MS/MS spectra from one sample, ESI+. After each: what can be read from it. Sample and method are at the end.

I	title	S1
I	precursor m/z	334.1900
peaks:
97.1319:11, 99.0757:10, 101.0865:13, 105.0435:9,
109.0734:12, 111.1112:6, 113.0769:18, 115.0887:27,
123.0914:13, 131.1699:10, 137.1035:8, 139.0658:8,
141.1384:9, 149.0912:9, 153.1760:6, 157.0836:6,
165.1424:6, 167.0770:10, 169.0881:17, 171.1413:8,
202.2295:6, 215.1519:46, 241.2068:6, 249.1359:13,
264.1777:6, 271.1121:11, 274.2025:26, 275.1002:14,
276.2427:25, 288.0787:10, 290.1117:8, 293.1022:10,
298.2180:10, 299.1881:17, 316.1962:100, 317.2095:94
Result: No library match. Formula: undetermined. Low-mass fragments fit 141.1384 C8H17N2+, 123.0914 C7H11N2+. Eluted at 1805 s.

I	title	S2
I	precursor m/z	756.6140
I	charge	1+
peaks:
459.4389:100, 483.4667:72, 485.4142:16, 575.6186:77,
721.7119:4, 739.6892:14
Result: The ion is C47H82NO6+. This scan alone may not settle the call. Eluted at 1470 s.

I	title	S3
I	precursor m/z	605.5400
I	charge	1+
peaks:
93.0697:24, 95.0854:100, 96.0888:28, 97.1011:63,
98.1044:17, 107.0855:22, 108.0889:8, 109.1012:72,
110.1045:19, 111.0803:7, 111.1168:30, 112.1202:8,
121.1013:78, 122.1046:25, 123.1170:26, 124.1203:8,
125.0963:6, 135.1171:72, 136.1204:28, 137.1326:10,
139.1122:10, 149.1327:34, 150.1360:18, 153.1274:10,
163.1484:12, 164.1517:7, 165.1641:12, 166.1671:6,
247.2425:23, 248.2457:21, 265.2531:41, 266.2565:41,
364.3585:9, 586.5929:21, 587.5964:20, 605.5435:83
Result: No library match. Formula candidates: C41H69N2O+ (score 0.15, explains 67%). Low-mass fragments fit 165.1641 C12H21+, 163.1484 C12H19+, 153.1274 C10H17O+, 149.1327 C11H17+, 139.1122 C9H15O+, 137.1326 C10H17+, 135.1171 C10H15+, 125.0963 C8H13O+, 123.1170 C9H15+, 121.1013 C9H13+, 111.1168 C8H15+, 111.0803 C7H11O+, 109.1012 C8H13+, 107.0855 C8H11+, 97.1011 C7H13+, 95.0854 C7H11+, 93.0697 C7H9+. Eluted at 1410 s.

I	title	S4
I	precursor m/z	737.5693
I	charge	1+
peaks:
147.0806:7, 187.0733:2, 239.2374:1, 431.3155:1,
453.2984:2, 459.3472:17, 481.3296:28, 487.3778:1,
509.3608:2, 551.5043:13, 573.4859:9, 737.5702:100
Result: Ion formula probably C45H78NaO6+. Estimated probability 0.74. Eluted at 1510 s.
Assigned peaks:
737.5702 = C45H78NaO6+ (precursor)
551.5043 = C35H67O4+
509.3608 = C31H50NaO4+
481.3296 = C29H46NaO4+
459.3472 = C29H47O4+
453.2984 = C27H42NaO4+
431.3155 = C27H43O4+
239.2374 = C16H31O+
187.0733 = C10H12NaO2+
147.0806 = C10H11O+

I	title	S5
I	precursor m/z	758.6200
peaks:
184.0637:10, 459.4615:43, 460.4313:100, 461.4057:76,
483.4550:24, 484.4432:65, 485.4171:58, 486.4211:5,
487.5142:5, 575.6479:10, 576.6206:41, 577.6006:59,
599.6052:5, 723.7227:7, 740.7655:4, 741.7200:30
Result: Ion formula probably C47H82NO6+. What was isolated is the M+2 isotope of that ion. Eluted at 1474 s.

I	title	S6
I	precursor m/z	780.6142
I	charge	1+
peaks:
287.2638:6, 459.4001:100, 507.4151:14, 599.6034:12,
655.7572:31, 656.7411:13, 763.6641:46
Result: Ion formula probably C49H82NO6+. This scan alone may not settle the call. Eluted at 1463 s.

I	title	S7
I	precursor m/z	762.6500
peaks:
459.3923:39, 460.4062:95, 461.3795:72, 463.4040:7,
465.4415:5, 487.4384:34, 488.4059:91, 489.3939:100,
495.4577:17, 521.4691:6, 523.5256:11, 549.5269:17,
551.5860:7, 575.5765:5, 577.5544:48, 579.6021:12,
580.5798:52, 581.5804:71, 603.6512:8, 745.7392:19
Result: Ion formula probably C47H86NO6+. What was isolated is the M+2 isotope of that ion. Estimated probability 0.73. Eluted at 1556 s.

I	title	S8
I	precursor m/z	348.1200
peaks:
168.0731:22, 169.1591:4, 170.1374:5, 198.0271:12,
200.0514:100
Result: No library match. Formula candidates: C19H17F3NO2+ (score 0.09, explains 50%). Eluted at 182 s.

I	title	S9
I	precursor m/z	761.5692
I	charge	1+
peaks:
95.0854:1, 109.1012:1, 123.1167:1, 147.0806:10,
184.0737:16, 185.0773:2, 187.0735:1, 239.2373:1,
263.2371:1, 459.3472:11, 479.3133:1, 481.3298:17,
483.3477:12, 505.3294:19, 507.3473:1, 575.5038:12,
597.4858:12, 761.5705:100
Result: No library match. Formula: undetermined. Low-mass fragments fit 109.1012 C8H13+, 95.0854 C7H11+. Eluted at 1475 s.

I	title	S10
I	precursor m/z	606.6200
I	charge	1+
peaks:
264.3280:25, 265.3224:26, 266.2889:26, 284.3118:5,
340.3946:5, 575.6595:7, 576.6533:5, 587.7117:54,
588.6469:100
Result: Ion formula probably C40H80NO2+. This scan alone may not settle the call. Much of the strong signal is not assigned to this ion. Eluted at 1472 s.

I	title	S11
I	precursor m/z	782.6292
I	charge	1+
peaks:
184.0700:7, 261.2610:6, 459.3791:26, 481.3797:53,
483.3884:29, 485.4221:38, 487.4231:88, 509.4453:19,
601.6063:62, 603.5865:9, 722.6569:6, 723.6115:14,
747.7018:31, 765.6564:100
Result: The ion is C49H84NO6+. This scan alone may not settle the call. Eluted at 1492 s.

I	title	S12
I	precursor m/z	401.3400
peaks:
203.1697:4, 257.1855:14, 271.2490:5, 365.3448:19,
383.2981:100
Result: The ion is C27H45O2+. This scan alone may not settle the call. Much of the strong signal is not assigned to this ion. Eluted at 695 s.

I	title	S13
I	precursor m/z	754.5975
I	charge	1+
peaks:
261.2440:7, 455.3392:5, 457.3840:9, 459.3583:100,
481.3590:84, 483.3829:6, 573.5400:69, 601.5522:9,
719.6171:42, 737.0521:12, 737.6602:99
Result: Ion formula probably C47H80NO6+. This scan alone may not settle the call. Eluted at 1436 s.

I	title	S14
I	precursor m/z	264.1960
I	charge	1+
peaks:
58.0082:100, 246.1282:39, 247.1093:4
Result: Ion formula probably C16H26NO2+. Much of the strong signal is not assigned to this ion. Eluted at 188 s.

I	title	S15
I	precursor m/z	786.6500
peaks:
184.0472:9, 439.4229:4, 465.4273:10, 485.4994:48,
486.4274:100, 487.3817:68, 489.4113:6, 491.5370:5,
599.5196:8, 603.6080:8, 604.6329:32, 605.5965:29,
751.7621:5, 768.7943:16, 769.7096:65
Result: Ion formula probably C49H86NO6+. What was isolated is the M+2 isotope of that ion. Eluted at 1516 s.

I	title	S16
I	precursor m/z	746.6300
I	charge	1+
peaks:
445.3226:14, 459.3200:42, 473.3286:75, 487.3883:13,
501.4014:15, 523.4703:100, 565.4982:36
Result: The ion is C46H84NO6+. This scan alone may not settle the call. Much of the strong signal is not assigned to this ion. Eluted at 1527 s.

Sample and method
Sample origin: Homo sapiens
MS platform: LTQ Velos ETD
Sample: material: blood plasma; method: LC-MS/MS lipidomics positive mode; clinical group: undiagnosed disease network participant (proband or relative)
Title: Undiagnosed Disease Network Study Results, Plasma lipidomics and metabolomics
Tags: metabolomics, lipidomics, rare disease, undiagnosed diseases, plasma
